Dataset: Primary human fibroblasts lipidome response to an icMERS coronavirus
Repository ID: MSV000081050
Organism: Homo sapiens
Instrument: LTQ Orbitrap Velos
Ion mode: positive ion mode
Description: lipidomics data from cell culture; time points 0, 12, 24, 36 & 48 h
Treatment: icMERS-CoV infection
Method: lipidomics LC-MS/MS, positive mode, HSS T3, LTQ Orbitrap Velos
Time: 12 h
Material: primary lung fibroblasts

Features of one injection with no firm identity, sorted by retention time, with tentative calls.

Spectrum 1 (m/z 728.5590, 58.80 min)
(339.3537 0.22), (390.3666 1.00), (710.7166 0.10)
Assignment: The ion is C41H79NO7P+. A better scan would help confirm this. Some main peaks are unassigned, so the spectrum may be mixed.

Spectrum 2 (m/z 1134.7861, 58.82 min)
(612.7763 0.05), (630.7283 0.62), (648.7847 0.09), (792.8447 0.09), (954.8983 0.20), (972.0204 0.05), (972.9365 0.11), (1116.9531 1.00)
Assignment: Ion formula probably C60H112NO18+. A better scan would help confirm this. Some main peaks are unassigned, so the spectrum may be mixed.

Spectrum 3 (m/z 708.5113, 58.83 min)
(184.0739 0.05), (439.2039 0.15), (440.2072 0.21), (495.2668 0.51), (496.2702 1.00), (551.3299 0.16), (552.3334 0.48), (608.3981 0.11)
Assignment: Tentative formulas, best first: C46H66N3O3+ 0.13.

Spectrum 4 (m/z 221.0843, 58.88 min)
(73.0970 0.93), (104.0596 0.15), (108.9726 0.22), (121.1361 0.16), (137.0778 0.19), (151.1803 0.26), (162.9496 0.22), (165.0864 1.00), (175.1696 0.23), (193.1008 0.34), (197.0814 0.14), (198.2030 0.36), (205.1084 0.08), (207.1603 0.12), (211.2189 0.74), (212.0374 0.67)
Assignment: Reads as siloxane background ion. A better scan would help confirm this. Confidence 0.93.

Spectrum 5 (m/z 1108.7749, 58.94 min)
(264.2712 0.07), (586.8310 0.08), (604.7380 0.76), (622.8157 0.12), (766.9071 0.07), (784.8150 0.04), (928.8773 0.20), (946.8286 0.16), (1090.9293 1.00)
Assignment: Ion formula probably C58H110NO18+. A better scan would help confirm this. Some main peaks are unassigned, so the spectrum may be mixed.

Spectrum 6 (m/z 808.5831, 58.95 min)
(146.9822 0.55) C2H5NaO4P+, (184.0738 1.00), (603.5357 0.30), (625.5174 0.95), (749.5100 0.61) C41H75NaO8P+ (C3H9N lost), (808.5839 0.40) precursor
Assignment: Ion formula probably C44H84NNaO8P+. Class: Glycerophospholipids. A better scan would help confirm this. Confidence 0.69.

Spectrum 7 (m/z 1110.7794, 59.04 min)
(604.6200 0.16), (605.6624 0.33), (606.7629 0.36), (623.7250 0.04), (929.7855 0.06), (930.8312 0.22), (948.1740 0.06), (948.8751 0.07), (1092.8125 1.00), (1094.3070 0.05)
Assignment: Ion formula probably C58H110NO18+. What was isolated is the M+2 isotope of that ion.

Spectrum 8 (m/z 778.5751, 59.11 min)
(387.3827 0.44) C24H51O3+, (392.4033 1.00), (637.6934 0.08), (760.7249 0.13)
Assignment: Ion formula probably C45H81NO7P+.

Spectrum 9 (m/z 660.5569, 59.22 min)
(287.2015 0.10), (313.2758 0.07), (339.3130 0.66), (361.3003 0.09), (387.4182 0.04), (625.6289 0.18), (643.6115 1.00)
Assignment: Ion formula probably C41H74NO5+. Some main peaks are unassigned, so the spectrum may be mixed.

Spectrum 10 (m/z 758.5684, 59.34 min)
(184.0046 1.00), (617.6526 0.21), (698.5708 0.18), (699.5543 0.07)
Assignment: Ion formula probably C42H81NO8P+. A better scan would help confirm this.

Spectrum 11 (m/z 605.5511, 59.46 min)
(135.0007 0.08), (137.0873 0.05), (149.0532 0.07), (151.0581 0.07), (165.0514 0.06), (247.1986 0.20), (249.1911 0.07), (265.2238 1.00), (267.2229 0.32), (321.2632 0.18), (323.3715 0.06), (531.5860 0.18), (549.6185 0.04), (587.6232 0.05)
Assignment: The ion is C39H73O4+. A better scan would help confirm this. Some main peaks are unassigned, so the spectrum may be mixed.

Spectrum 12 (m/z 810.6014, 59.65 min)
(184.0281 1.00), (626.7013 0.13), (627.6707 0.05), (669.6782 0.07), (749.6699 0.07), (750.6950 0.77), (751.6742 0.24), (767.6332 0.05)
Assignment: Ion formula probably C46H85NO8P+. Some main peaks are unassigned, so the spectrum may be mixed.

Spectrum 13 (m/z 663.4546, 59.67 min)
(439.2044 0.14) C26H32O4P+, (495.2670 1.00) C30H40O4P+ (C12H24 lost), (551.3304 0.74) C34H48O4P+ (C8H16 lost), (607.3932 0.20) C38H56O4P+ (C4H8 lost)
Assignment: [M+H]+ of C42H63O4P, probably Tris(2,4-di-tert-butylphenyl)phosphate, CC(C)(C)c1ccc(OP(=O)(Oc2ccc(C(C)(C)C)cc2C(C)(C)C)Oc2ccc(C(C)(C)C)cc2C(C)(C)C)c(C(C)(C)C)c1. Class: Organic phosphoric acids and derivatives. Confidence 0.80.
Ranked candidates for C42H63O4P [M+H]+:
Tris(2,4-di-tert-butylphenyl)phosphate, CC(C)(C)c1ccc(OP(=O)(Oc2ccc(C(C)(C)C)cc2C(C)(C)C)Oc2ccc(C(C)(C)C)cc2C(C)(C)C)c(C(C)(C)C)c1 0.80
tris(3,5-ditert-butylphenyl) phosphate, CC(C)(C)c1cc(OP(=O)(Oc2cc(C(C)(C)C)cc(C(C)(C)C)c2)Oc2cc(C(C)(C)C)cc(C(C)(C)C)c2)cc(C(C)(C)C)c1 0.04
something else 0.16

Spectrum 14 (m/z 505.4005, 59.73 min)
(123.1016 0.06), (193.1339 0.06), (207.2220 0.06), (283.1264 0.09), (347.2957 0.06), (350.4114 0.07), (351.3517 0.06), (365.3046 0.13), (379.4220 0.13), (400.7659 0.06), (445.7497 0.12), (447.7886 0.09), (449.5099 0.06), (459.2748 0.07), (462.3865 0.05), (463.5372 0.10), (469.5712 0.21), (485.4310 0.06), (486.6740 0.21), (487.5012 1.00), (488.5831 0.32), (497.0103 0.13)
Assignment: Ion formula probably C30H53N2O4+. A better scan would help confirm this. Some main peaks are unassigned, so the spectrum may be mixed.

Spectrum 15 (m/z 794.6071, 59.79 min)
(184.0008 1.00) C3H7NO6P+, (653.6810 0.36), (734.7686 0.05), (735.6638 0.08), (751.6624 0.12)
Assignment: Tentatively the lipid PC 38:3 (C46H86NO8P, [M+H-H2O]+). A better scan would help confirm this. Confidence 0.67.

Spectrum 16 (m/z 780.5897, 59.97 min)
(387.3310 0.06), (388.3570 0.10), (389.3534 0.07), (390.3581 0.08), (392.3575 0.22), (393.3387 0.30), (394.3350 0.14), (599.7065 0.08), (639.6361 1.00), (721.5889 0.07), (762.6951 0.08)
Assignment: Ion formula probably C45H83NO7P+.

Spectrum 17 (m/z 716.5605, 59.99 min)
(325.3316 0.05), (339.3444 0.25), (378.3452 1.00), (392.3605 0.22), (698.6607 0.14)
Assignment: The ion is C40H79NO7P+. A better scan would help confirm this. Some main peaks are unassigned, so the spectrum may be mixed.

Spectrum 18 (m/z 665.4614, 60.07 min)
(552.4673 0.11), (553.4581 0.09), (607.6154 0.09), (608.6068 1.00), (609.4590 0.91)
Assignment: Ion formula probably C42H64O4P+. What was isolated is the M+2 isotope of that ion.

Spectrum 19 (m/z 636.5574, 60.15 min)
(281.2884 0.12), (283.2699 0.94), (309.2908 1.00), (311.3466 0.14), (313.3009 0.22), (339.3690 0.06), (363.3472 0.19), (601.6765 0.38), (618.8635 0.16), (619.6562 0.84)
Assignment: The ion is C39H74NO5+. A better scan would help confirm this. Some main peaks are unassigned, so the spectrum may be mixed.

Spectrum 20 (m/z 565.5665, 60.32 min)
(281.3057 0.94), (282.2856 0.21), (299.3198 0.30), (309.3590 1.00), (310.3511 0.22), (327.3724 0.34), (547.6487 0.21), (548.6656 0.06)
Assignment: The ion is C36H73N2O2+. A better scan would help confirm this. Some main peaks are unassigned, so the spectrum may be mixed.

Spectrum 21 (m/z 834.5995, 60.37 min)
(125.0000 0.04), (146.9821 0.57) C2H5NaO4P+, (184.0738 1.00), (629.5514 0.25), (651.5317 0.47), (747.4914 0.05) C41H73NaO8P+ (C5H13N lost), (775.5226 0.06) C43H77NaO8P+ (C3H9N lost)
Assignment: Ion formula probably C46H86NNaO8P+. Confidence 0.57.

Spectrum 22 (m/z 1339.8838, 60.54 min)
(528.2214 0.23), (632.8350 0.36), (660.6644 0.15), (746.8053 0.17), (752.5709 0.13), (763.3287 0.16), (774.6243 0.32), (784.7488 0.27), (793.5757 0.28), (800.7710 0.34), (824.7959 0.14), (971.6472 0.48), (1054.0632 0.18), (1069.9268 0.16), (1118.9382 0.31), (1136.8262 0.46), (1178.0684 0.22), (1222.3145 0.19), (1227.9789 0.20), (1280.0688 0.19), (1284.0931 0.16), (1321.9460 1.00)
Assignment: Ion formula probably C68H127N2O23+. This ion alone may not settle the call. Some main peaks are unassigned, so the spectrum may be mixed.
